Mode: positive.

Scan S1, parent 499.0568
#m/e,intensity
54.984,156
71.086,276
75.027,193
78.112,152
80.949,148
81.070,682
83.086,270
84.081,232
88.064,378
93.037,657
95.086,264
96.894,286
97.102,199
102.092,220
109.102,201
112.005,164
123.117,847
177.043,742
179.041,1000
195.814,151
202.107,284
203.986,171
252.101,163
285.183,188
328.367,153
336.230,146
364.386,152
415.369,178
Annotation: By mass alone: 123.117 C9H15+, 109.102 C8H13+, 102.092 C5H12NO+, 97.102 C7H13+, 95.086 C7H11+, 84.081 C5H10N+, 83.086 C6H11+, 81.070 C6H9+, 71.086 C5H11+. Ranked ion formulas (unconfirmed): C24H16N2NaO7S+ (score 0.19, explains 79%). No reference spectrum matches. It comes off at 26.5 min.

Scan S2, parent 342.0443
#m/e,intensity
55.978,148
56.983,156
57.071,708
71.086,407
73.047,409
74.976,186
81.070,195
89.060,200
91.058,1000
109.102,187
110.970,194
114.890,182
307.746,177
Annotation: By mass alone: 109.102 C8H13+, 89.060 C4H9O2+, 81.070 C6H9+, 71.086 C5H11+. Formula: undetermined. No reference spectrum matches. It comes off at 27.5 min.

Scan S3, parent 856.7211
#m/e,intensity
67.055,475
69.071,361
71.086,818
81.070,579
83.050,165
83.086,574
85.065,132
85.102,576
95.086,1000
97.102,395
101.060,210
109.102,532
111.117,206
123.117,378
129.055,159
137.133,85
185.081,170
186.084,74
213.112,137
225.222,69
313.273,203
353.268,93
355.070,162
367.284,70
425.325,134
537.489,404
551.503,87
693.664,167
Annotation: By mass alone: 137.133 C10H17+, 129.055 C6H9O3+, 123.117 C9H15+, 111.117 C8H15+, 109.102 C8H13+, 101.060 C5H9O2+, 97.102 C7H13+, 95.086 C7H11+, 85.102 C6H13+, 85.065 C5H9O+, 83.086 C6H11+, 83.050 C5H7O+, 81.070 C6H9+, 71.086 C5H11+, 69.071 C5H9+, 67.055 C5H7+. Formula: undetermined. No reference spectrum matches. It comes off at 26.7 min.

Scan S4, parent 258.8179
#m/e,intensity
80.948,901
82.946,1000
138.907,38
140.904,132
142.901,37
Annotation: Likely inorganic or metal-containing ion. It comes off at 27.5 min.

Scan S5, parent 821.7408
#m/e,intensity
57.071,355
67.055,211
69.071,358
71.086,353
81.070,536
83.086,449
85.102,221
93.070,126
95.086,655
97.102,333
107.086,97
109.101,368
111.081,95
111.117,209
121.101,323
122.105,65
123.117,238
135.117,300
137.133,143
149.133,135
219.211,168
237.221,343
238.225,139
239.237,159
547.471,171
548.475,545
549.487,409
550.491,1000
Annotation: Ion formula probably C51H98NO6+. What was isolated is the M+1 isotope of that ion. It comes off at 26.9 min.

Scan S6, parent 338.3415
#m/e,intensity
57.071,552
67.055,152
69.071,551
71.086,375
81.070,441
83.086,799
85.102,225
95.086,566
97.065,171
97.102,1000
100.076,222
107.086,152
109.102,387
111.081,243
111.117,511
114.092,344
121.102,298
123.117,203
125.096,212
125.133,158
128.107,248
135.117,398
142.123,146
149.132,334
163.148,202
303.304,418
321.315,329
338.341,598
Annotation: Likely formula C22H43NO ([M+H]+, ion C22H44NO+). Likely class: Fatty Acyls. It comes off at 27.2 min.
Peak assignments: 57.071 C4H9+ | 67.055 C5H7+ | 69.071 C5H9+ | 71.086 C5H11+ | 81.070 C6H9+ | 83.086 C6H11+ | 85.102 C6H13+ | 95.086 C7H11+ | 97.065 C6H9O+ | 97.102 C7H13+ | 100.076 C5H10NO+ | 107.086 C8H11+ | 109.102 C8H13+ | 111.081 C7H11O+ | 111.117 C8H15+ | 114.092 C6H12NO+ | 121.102 C9H13+ | 123.117 C9H15+ | 125.096 C8H13O+ | 125.133 C9H17+ | 128.107 C7H14NO+ | 135.117 C10H15+ | 142.123 C8H16NO+ | 149.132 C11H17+ | 163.148 C12H19+ | 338.341 C22H44NO+ precursor

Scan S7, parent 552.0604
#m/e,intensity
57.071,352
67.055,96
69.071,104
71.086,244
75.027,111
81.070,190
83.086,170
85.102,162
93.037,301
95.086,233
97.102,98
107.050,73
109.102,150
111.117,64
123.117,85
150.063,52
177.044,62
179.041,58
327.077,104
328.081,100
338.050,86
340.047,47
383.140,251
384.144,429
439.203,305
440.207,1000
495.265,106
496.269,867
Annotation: By mass alone: 123.117 C9H15+, 111.117 C8H15+, 109.102 C8H13+, 107.050 C7H7O+, 97.102 C7H13+, 95.086 C7H11+, 85.102 C6H13+, 83.086 C6H11+, 81.070 C6H9+, 71.086 C5H11+, 69.071 C5H9+, 67.055 C5H7+. Formula: undetermined. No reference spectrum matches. It comes off at 26.5 min.

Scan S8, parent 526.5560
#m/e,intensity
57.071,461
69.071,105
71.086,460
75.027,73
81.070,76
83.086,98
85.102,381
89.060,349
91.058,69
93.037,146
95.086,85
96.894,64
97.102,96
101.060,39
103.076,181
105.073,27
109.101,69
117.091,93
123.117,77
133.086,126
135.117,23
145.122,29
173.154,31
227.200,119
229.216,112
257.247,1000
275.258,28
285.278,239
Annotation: Composition C34H72NO2+; not identified further. This ion alone may not settle the call. It comes off at 27.2 min.
Peak assignments: 57.071 C4H9+ | 69.071 C5H9+ | 71.086 C5H11+ | 81.070 C6H9+ | 83.086 C6H11+ | 85.102 C6H13+ | 95.086 C7H11+ | 97.102 C7H13+ | 103.076 C5H11O2+ | 109.101 C8H13+ | 117.091 C6H13O2+ | 123.117 C9H15+ | 227.200 C14H27O2+ | 229.216 C14H29O2+

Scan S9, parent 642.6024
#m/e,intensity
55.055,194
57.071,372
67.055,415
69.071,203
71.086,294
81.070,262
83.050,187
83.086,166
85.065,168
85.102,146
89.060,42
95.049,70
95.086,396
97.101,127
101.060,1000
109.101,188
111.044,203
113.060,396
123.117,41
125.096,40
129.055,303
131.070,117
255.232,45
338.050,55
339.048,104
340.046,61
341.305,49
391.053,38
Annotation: Ion formula probably C39H80NO5+. It comes off at 27.0 min.
Peak assignments: 55.055 C4H7+ | 57.071 C4H9+ | 67.055 C5H7+ | 69.071 C5H9+ | 71.086 C5H11+ | 81.070 C6H9+ | 83.050 C5H7O+ | 83.086 C6H11+ | 85.065 C5H9O+ | 85.102 C6H13+ | 95.049 C6H7O+ | 95.086 C7H11+ | 97.101 C7H13+ | 101.060 C5H9O2+ | 109.101 C8H13+ | 111.044 C6H7O2+ | 113.060 C6H9O2+ | 123.117 C9H15+ | 129.055 C6H9O3+ | 131.070 C6H11O3+ | 255.232 C16H31O2+

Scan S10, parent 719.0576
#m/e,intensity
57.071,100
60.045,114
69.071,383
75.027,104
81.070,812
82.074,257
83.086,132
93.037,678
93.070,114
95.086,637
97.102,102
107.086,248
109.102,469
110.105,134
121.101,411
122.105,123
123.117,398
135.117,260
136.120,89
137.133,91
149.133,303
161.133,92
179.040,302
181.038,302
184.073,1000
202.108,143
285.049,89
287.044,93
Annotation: By mass alone: 161.133 C12H17+, 149.133 C11H17+, 137.133 C10H17+, 135.117 C10H15+, 123.117 C9H15+, 121.101 C9H13+, 109.102 C8H13+, 107.086 C8H11+, 97.102 C7H13+, 95.086 C7H11+, 93.070 C7H9+, 83.086 C6H11+, 81.070 C6H9+, 69.071 C5H9+, 57.071 C4H9+. Formula: undetermined. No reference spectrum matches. It comes off at 26.4 min.

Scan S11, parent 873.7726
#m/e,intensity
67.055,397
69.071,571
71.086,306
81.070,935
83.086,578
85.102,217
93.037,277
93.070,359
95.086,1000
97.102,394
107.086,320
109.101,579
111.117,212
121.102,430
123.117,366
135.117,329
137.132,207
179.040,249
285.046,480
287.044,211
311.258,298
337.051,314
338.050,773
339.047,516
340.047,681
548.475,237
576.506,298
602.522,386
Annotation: Ion formula probably C55H102NO6+. It comes off at 27.0 min.

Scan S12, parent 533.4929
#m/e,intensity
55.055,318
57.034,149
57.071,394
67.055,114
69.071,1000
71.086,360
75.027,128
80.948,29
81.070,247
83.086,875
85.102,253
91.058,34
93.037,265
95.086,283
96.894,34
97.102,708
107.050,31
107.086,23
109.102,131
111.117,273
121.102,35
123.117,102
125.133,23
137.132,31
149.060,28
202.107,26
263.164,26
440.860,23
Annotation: Ranked ion formulas (unconfirmed): C35H65O3+ (score 0.71, explains 75%). The first would be C35H64O3 as [M+H]+. If C35H65O3+: main product ions: 123.117 C9H15+, 111.117 C8H15+, 109.102 C8H13+, 97.102 C7H13+, 95.086 C7H11+, 85.102 C6H13+, 83.086 C6H11+, 81.070 C6H9+, 71.086 C5H11+, 69.071 C5H9+, 67.055 C5H7+, 57.071 C4H9+, 57.034 C3H5O+, 55.055 C4H7+. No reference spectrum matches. It comes off at 27.0 min.

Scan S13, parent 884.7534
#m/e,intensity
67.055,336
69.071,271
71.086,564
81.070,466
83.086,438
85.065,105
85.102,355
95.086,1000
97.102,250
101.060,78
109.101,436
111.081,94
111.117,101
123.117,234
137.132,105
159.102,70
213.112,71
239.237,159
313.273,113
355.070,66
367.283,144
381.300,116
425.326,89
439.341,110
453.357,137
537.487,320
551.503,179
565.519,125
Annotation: By mass alone: 137.132 C10H17+, 123.117 C9H15+, 111.117 C8H15+, 111.081 C7H11O+, 109.101 C8H13+, 101.060 C5H9O2+, 97.102 C7H13+, 95.086 C7H11+, 85.102 C6H13+, 85.065 C5H9O+, 83.086 C6H11+, 81.070 C6H9+, 71.086 C5H11+, 69.071 C5H9+, 67.055 C5H7+. Formula: undetermined. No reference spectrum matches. It comes off at 26.8 min.

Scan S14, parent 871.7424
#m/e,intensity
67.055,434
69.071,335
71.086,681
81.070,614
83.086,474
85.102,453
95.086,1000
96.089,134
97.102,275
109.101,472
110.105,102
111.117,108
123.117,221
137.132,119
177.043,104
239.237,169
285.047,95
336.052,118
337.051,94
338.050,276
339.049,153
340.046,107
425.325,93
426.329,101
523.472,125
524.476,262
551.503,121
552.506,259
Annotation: By mass alone: 137.132 C10H17+, 123.117 C9H15+, 111.117 C8H15+, 109.101 C8H13+, 97.102 C7H13+, 95.086 C7H11+, 85.102 C6H13+, 83.086 C6H11+, 81.070 C6H9+, 71.086 C5H11+, 69.071 C5H9+, 67.055 C5H7+. Formula: undetermined. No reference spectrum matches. It comes off at 26.7 min.

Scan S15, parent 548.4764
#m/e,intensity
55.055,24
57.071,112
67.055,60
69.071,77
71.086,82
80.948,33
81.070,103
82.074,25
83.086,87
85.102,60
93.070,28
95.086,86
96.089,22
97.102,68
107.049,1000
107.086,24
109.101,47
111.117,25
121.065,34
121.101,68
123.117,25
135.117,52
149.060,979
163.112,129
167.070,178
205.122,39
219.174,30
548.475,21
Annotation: By mass alone: 135.117 C10H15+, 121.101 C9H13+, 107.049 C7H7O+, 97.102 C7H13+, 95.086 C7H11+, 85.102 C6H13+, 83.086 C6H11+, 81.070 C6H9+, 71.086 C5H11+, 69.071 C5H9+, 67.055 C5H7+, 57.071 C4H9+. Formula: undetermined. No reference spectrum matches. It comes off at 26.7 min.

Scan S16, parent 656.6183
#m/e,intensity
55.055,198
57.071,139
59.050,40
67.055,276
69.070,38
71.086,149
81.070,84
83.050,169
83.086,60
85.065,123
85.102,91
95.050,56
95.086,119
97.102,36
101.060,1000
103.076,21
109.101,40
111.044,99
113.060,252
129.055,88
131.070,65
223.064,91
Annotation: Ion formula probably C40H82NO5+. It comes off at 27.3 min.
Peak assignments: 55.055 C4H7+ | 57.071 C4H9+ | 59.050 C3H7O+ | 67.055 C5H7+ | 71.086 C5H11+ | 81.070 C6H9+ | 83.050 C5H7O+ | 83.086 C6H11+ | 85.065 C5H9O+ | 85.102 C6H13+ | 95.050 C6H7O+ | 95.086 C7H11+ | 101.060 C5H9O2+ | 111.044 C6H7O2+ | 113.060 C6H9O2+ | 129.055 C6H9O3+ | 131.070 C6H11O3+

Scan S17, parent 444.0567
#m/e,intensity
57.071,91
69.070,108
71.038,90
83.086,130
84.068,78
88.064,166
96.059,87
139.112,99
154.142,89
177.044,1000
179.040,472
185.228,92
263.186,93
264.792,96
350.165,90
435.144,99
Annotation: By mass alone: 83.086 C6H11+, 69.070 C5H9+. Formula: undetermined. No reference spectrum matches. It comes off at 27.7 min.

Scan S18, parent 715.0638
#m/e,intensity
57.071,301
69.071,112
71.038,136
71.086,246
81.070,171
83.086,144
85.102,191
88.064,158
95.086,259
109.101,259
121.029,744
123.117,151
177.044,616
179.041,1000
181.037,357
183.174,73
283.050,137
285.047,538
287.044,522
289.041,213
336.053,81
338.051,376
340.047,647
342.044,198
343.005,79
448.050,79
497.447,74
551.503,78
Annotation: By mass alone: 123.117 C9H15+, 109.101 C8H13+, 95.086 C7H11+, 85.102 C6H13+, 83.086 C6H11+, 81.070 C6H9+, 71.086 C5H11+, 69.071 C5H9+. Formula: undetermined. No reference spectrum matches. It comes off at 26.4 min.

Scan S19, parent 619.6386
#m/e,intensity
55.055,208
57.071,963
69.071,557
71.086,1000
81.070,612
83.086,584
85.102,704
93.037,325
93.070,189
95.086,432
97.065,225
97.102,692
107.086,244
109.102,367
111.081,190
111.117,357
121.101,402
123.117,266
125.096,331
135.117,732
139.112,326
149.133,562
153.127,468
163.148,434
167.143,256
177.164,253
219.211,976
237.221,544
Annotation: By mass alone: 167.143 C11H19O+, 163.148 C12H19+, 149.133 C11H17+, 139.112 C9H15O+, 135.117 C10H15+, 125.096 C8H13O+, 123.117 C9H15+, 121.101 C9H13+, 111.117 C8H15+, 111.081 C7H11O+, 109.102 C8H13+, 107.086 C8H11+, 97.102 C7H13+, 97.065 C6H9O+, 95.086 C7H11+, 93.070 C7H9+, 85.102 C6H13+, 83.086 C6H11+, 81.070 C6H9+, 71.086 C5H11+, 69.071 C5H9+. Formula: undetermined. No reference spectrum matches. It comes off at 27.0 min.

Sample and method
Study organism: Bathymodiolus antarcticus|1684310
Instrument: Q Exactive
Study design: Spatial metabolomics of deep-sea mussel gill tissue hosting intracellular symbiotic bacteria. The UPLC-MS/MS assay profiles gill filament extracts from several Bathymodiolus and related mussel species, alongside blanks.
Preparation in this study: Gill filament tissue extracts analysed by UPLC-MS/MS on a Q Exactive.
Material: gill filament
Dataset: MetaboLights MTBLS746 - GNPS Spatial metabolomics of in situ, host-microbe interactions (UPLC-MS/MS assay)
